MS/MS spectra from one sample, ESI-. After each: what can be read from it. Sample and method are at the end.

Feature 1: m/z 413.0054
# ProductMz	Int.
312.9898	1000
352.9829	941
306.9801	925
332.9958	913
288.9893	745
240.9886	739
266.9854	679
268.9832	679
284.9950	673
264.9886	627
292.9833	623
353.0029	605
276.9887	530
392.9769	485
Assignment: Losses from the precursor: C2H4O2 to 352.9829. No formula scored well. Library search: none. The spectrum may be mixed. Retention time: 8.2 min. Energy setting: 35.

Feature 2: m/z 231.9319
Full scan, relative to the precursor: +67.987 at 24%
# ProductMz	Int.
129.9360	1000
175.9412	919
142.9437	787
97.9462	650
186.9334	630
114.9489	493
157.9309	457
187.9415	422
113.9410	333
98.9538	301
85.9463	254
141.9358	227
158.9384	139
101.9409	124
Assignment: Reads as inorganic or metal-containing ion. Retention time: 8.5 min. Energy setting: 35.

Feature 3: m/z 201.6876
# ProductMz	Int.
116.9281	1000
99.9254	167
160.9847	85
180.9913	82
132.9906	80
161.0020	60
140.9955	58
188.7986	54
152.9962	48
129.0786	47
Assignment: Reads as inorganic or metal-containing ion. The spectrum may be mixed. Retention time: 9.3 min. Energy setting: 35.

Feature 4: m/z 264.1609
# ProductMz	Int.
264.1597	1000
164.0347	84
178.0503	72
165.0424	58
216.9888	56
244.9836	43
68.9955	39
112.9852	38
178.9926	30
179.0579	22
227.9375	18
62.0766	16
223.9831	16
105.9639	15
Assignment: Fragments: 178.0503 C9H8NO3-, 164.0347 C8H6NO3-. Likely formula C15H23NO3 ([M-H]-, ion C15H22NO3-). Retention time: 9.3 min. Energy setting: 35.

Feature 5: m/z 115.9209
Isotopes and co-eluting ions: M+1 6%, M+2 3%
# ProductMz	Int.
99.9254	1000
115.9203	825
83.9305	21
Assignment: Reads as inorganic or metal-containing ion. A better scan would help confirm this. Retention time: 9.6 min. Energy setting: 35.

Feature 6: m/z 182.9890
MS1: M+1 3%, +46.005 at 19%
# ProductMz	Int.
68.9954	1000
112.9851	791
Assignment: Ion formula C3HF6O2-; adduct and structure open. A better scan would help confirm this. Retention time: 9.6 min. Energy setting: 35.

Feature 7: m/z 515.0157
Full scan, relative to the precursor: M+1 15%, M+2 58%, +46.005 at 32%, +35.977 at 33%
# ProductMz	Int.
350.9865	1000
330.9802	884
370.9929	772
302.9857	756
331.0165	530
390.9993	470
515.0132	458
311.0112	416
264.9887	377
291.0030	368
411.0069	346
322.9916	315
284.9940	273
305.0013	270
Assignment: Reads as metal adduct ion. Retention time: 9.6 min. Energy setting: 35.

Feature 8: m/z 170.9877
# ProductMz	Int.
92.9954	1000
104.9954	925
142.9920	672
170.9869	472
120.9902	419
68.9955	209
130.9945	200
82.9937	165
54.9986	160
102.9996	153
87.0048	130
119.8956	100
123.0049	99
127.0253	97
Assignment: Losses from the precursor: CO to 142.9920. Peaks explained: 142.9920 C4F5-, 104.9954 C4F3-, 92.9954 C3F3-. Tentative composition C5F5O-. Retention time: 9.8 min. Energy setting: 35.
Ranked candidates for C5HF5O [M-H]-: 3,4,4,5,5-pentafluorocyclopent-2-en-1-one, O=C1C=C(F)C(F)(F)C1(F)F: 0.07; 2,3,4,5,6-pentafluoro-2H-pyran, FC1=C(F)C(F)=C(F)C(F)O1: 0.04; O=C1C(F)=CC(F)(F)C1(F)F (in silico): 0.04; none of these: 0.85

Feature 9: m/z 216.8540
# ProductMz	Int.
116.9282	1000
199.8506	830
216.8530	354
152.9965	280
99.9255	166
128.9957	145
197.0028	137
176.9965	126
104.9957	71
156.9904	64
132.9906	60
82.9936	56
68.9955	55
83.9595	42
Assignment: Reads as inorganic or metal-containing ion. A better scan would help confirm this. Retention time: 9.8 min. Energy setting: 35.

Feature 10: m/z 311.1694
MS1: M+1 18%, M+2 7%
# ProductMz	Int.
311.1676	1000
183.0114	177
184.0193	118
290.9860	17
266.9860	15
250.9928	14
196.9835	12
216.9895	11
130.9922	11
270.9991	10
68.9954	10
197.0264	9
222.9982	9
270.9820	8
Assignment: Likely formula C17H28O3S ([M-H]-, ion C17H27O3S-). The call may need more than this one scan. Retention time: 9.9 min. Energy setting: 35.

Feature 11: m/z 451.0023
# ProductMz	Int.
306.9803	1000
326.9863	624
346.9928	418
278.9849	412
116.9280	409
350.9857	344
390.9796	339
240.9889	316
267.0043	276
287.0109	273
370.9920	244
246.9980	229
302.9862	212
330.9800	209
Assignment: Losses from the precursor: C2H4O2 to 390.9796. No formula scored well. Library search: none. The spectrum may be mixed. Retention time: 10.0 min. Energy setting: 35.

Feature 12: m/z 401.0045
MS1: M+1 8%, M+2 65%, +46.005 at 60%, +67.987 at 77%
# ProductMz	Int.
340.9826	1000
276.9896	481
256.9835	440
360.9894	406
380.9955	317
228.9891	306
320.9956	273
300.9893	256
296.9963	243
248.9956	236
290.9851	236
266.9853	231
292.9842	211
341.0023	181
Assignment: Losses from the precursor: HF to 380.9955, C2H4O2 to 340.9826. No formula scored well. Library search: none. Retention time: 10.0 min. Energy setting: 35.

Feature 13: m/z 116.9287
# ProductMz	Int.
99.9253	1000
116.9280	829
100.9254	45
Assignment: Reads as inorganic or metal-containing ion. A better scan would help confirm this. Retention time: 10.0 min. Energy setting: 35.

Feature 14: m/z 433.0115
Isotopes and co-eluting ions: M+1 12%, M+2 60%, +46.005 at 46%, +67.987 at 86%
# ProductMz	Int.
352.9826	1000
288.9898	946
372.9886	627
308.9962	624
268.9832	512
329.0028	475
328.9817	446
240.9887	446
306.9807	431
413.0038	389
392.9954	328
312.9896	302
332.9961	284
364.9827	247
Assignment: Losses from the precursor: HF to 413.0038, C2H4O2 to 372.9886. No formula scored well. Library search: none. Retention time: 10.0 min. Energy setting: 35.

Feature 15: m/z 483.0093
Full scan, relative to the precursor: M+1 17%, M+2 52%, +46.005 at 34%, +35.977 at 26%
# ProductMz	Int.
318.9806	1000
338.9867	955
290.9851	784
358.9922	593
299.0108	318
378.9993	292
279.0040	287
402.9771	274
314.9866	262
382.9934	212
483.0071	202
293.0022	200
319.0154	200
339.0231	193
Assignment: No formula scored well. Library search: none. Retention time: 10.1 min. Energy setting: 35.

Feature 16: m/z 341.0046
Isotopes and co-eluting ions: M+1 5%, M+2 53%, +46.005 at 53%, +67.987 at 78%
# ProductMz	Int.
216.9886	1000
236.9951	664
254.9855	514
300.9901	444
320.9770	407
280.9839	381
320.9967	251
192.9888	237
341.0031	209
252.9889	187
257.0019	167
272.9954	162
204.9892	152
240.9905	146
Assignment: Reads as metal adduct ion. Retention time: 10.1 min. Energy setting: 35.

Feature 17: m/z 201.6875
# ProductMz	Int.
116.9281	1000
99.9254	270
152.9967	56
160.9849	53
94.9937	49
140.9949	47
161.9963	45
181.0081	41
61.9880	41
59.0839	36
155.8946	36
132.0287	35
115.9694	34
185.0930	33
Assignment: Reads as inorganic or metal-containing ion. The spectrum may be mixed. Retention time: 10.3 min. Energy setting: 35.

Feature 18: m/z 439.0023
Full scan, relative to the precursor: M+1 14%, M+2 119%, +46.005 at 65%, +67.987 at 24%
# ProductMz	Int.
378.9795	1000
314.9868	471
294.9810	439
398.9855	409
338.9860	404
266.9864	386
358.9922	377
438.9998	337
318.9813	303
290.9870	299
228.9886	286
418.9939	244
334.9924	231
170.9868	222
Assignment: Losses from the precursor: HF to 418.9939, C2H4O2 to 378.9795. No formula scored well. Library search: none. Retention time: 10.3 min. Energy setting: 35.

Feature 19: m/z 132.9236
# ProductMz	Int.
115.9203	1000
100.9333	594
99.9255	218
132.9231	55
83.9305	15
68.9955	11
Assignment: Reads as inorganic or metal-containing ion. Retention time: 10.6 min. Energy setting: 35.

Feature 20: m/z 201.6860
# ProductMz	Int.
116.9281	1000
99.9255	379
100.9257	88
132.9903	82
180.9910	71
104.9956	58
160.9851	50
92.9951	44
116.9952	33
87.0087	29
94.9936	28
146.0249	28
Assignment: Reads as inorganic or metal-containing ion. The spectrum may be mixed. Retention time: 10.7 min. Energy setting: 35.

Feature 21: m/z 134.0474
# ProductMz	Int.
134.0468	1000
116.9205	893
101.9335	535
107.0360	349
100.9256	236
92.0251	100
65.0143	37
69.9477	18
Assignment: Losses from the precursor: HCN to 107.0360. Assigned ions: 107.0360 C4H3N4-, 92.0251 C4H2N3-, 65.0143 C3HN2-. Ion formula C5H4N5-; adduct and structure open. Some main peaks are unassigned, so the spectrum may be mixed. Retention time: 10.8 min. Energy setting: 35.

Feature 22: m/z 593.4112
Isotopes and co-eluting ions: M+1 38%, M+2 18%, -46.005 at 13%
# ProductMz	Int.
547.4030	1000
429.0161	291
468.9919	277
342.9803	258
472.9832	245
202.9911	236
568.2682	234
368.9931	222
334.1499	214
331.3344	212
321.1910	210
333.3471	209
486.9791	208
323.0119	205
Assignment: Losses from the precursor: CH2O2 to 547.4030. No formula scored well. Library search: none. Retention time: 10.8 min. Energy setting: 35.

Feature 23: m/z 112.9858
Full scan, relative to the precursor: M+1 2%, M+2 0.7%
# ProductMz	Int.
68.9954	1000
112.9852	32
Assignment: Losses from the precursor: CO2 to 68.9954. Likely formula C2HF3O2 ([M-H]-, ion C2F3O2-). A better scan would help confirm this. Retention time: 10.9 min. Energy setting: 35.
Ranked candidates for C2HF3O2 [M-H]-: Trifluoroacetic acid, O=C(O)C(F)(F)F: 0.41; 2,2-difluoro-2-hydroxyacetyl fluoride, O=C(F)C(O)(F)F: 0.09; 3,3,4-trifluorodioxetane, FC1OOC1(F)F: 0.04; none of these: 0.46

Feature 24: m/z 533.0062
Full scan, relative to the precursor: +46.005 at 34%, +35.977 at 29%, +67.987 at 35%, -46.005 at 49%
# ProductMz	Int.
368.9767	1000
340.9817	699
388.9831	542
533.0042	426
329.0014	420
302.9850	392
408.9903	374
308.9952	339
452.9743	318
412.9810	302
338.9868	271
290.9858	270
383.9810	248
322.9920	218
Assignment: Reads as inorganic or metal-containing ion. Retention time: 11.0 min. Energy setting: 35.

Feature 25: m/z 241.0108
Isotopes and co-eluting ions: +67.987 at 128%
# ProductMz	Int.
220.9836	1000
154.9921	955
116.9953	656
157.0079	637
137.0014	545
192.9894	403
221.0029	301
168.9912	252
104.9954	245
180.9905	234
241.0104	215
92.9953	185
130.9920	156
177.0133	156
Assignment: Losses from the precursor: HF to 221.0029. Fragments: 221.0029 C6H3F6O2-, 192.9894 C5F7-, 157.0079 C5H2F5-, 154.9921 C5F5-, 137.0014 C5HF4-, 116.9953 C5F3-. Ion formula C6H4F7O2-; adduct and structure open. Retention time: 11.2 min. Energy setting: 35.

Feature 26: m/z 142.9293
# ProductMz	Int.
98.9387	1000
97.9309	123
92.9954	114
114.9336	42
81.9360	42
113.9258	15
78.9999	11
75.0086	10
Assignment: Reads as inorganic or metal-containing ion. Retention time: 11.2 min. Energy setting: 35.

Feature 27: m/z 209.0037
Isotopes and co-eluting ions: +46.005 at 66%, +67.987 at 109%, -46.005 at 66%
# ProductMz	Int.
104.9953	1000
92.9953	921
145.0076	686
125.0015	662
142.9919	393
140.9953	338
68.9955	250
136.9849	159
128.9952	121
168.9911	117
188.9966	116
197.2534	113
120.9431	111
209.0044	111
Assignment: Losses from the precursor: HF to 188.9966. Fragment formulas: 104.9953 C4F3-, 92.9953 C3F3-. Tentative composition C5H3F6O2-. Retention time: 11.4 min. Energy setting: 35.

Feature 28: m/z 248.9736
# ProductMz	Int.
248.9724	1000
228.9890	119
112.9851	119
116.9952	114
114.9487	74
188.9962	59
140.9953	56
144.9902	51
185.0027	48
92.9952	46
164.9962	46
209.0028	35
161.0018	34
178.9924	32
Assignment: Probably not a sample metabolite as such: iron adduct ion, FeC3H13O7S-. A better scan would help confirm this. Retention time: 11.6 min. Energy setting: 35.

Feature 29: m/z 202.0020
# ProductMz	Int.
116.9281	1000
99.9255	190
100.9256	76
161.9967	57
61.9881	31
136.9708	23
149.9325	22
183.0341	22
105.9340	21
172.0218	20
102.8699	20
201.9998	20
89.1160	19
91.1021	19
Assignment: Reads as inorganic or metal-containing ion. Retention time: 11.6 min. Energy setting: 35.

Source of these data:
Organism: Homo sapiens
Acquired on: Thermo Orbitrap Fusion Lumos Tribrid
Preparation in this study: Untargeted LC-MS on Orbitrap Fusion Lumos, HILIC and reversed-phase columns, each in positive and negative ionisation modes.
Run details: material: pre-infusion CD19 CAR-T cells; method: reversed-phase negative mode; clinical group: leukemia; sample source: CAR-T cells; outcome: Long term responders
Dataset: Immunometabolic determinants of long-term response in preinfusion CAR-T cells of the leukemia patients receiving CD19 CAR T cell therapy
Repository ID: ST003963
